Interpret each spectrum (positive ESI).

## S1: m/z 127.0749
81.0696	999	C6H9+ (loss of CH2O2)
43.0548	271	C3H7+ (loss of C4H4O2)
67.0557	152
41.0384	93	C3H5+ (loss of C4H6O2)
79.0544	91	C6H7+ (loss of CH4O2)
43.0191	62
65.0391	53	C5H5+ (loss of C2H6O2)
Call: Ion C7H11O2+, likely [M+H]+ of C7H10O2; structure open. Estimated probability 0.90. Retention time: 59.0 min.

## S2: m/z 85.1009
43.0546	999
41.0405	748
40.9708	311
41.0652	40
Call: Composition C6H13+; not identified further. This scan alone may not settle the call. Retention time: 59.4 min.

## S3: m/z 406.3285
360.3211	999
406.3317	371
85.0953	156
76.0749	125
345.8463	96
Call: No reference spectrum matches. Candidate ion formulas, none certain: C20H44N3O5+, score 0.12. Fragments with one fitting formula: 76.0749 C3H10NO+. Retention time: 59.5 min.

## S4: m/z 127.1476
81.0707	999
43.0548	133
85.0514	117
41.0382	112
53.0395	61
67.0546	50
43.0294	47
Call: Composition C9H19+; not identified further. Some main peaks are unassigned, so the spectrum may be mixed. Retention time: 59.6 min.

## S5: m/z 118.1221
59.0729	999
58.0653	899	C3H8N+ (loss of C3H8O)
44.0495	235	C2H6N+ (loss of C4H10O)
100.1123	113	C6H14N+ (loss of H2O)
72.0807	75	C4H10N+ (loss of C2H6O)
45.0332	68	C2H5O+ (loss of C4H11N)
Call: [M+H]+ of C6H15NO, probably N,N-Diethylethanolamine, CCN(CC)CCO. Estimated probability 0.80. Retention time: 59.6 min.
Chance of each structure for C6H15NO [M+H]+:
N,N-Diethylethanolamine, CCN(CC)CCO (80%)
something else (20%)

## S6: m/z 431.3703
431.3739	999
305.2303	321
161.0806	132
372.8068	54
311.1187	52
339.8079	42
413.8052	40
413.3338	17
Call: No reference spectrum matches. Candidate ion formulas, none certain: C25H51O5+, score 0.26. Retention time: 59.8 min.

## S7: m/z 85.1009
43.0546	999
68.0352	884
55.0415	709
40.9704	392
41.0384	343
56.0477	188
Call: Composition C6H13+; not identified further. Some main peaks are unassigned, so the spectrum may be mixed. Retention time: 59.9 min.

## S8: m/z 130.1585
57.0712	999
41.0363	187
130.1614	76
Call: Composition C8H20N+; not identified further. This scan alone may not settle the call. Retention time: 60.0 min.

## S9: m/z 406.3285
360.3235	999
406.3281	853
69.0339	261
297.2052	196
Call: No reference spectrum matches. Candidate ion formulas, none certain: C20H44N3O5+, score 0.13. Mass differences fit CH2O2 to 360.3235. Retention time: 60.1 min.

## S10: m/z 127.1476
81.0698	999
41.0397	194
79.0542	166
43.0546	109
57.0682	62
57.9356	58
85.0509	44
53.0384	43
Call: Composition C9H19+; not identified further. Some main peaks are unassigned, so the spectrum may be mixed. Retention time: 60.1 min.

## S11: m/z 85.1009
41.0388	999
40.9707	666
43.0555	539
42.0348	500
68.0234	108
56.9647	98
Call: Composition C6H13+; not identified further. This scan alone may not settle the call. Retention time: 60.5 min.

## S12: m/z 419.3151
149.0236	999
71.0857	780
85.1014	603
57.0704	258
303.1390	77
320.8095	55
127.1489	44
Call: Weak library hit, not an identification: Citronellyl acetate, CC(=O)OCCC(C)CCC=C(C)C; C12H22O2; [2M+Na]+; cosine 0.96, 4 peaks. Candidate ion formulas, none certain: C26H43O4+, score 0.86. If right, neutral C26H42O4, [M+H]+. Assuming C26H43O4+: fragment formulas: 149.0236 C8H5O3+, 127.1489 C9H19+, 85.1014 C6H13+, 71.0857 C5H11+, 57.0704 C4H9+. Retention time: 60.5 min.

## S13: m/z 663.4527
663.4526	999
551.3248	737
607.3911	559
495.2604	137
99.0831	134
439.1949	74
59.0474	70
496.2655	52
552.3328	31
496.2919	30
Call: Tentative composition C42H64O4P+. This spectrum alone may not be enough to confirm it. Retention time: 60.6 min.

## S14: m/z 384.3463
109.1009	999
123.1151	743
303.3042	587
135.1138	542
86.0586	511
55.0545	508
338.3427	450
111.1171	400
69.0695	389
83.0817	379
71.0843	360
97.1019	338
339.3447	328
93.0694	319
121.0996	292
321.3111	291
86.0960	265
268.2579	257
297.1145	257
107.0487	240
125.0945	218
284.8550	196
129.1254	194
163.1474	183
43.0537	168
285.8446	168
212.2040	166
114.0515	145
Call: Composition C23H46NO3+; not identified further. Retention time: 60.7 min.

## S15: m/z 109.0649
79.0542	999	C6H7+ (loss of CH2O)
55.0540	381	C4H7+ (loss of C3H2O)
53.0393	346	C4H5+ (loss of C3H4O)
41.0390	285	C3H5+ (loss of C4H4O)
92.0473	263
93.0575	200
81.0678	116
93.0438	58
78.0827	48
Call: Ion C7H9O+, likely [M+H]+ of C7H8O; structure open. Estimated probability 0.78. Retention time: 60.7 min.

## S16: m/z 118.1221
58.0654	999	C3H8N+ (loss of C3H8O)
59.0734	885
72.0813	207	C4H10N+ (loss of C2H6O)
44.0502	183	C2H6N+ (loss of C4H10O)
45.0342	79	C2H5O+ (loss of C4H11N)
Call: [M+H]+ of C6H15NO, probably N,N-Diethylethanolamine, CCN(CC)CCO. Class: Organonitrogen compounds. Estimated probability 0.80. Retention time: 60.9 min.
Chance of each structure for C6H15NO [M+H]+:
N,N-Diethylethanolamine, CCN(CC)CCO (80%)
something else (20%)

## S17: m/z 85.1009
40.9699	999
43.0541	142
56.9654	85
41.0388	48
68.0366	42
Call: Composition C6H13+; not identified further. Some main peaks are unassigned, so the spectrum may be mixed. Retention time: 61.0 min.

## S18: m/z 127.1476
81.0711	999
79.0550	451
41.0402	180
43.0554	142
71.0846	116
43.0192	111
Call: Tentative composition C9H19+. This spectrum alone may not be enough to confirm it. Some main peaks are unassigned, so the spectrum may be mixed. Retention time: 61.2 min.

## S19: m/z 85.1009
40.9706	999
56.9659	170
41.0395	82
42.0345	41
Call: Composition C6H13+; not identified further. Some main peaks are unassigned, so the spectrum may be mixed. Retention time: 61.3 min.

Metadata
Source: Homo sapiens
Acquired on: 6545 Q-TOF LC/MS
Sample: blank injection
Data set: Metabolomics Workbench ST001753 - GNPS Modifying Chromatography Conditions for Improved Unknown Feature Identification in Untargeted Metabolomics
